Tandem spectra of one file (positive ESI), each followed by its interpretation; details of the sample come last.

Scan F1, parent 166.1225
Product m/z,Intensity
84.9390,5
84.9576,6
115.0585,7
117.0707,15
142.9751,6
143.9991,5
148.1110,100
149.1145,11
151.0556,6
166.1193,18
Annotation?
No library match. Ranked ion formulas (unconfirmed): C10H16NO+ (score 0.70, explains 21%). If right, neutral C10H15NO, [M+H]+. Precursor loses H2O to 148.1110. Small ions: 148.1110 C10H14N+. Retention time: 2.1 min.

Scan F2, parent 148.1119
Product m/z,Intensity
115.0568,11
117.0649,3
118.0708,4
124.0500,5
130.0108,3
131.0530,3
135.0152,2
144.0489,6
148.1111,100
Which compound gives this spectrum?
Tentative composition C10H14N+. Retention time: 2.1 min.

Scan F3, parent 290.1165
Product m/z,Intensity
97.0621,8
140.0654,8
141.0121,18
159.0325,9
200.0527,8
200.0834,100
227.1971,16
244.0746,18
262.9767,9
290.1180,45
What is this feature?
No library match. No confident formula. Precursor loses C2H6O to 244.0746. Retention time: 0.8 min.

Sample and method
Sample origin: Homo sapiens
MS platform: maXis
Study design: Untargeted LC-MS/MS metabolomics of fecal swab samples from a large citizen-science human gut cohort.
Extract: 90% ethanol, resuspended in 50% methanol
Material: feces
Title: AmericanGut3K dataset
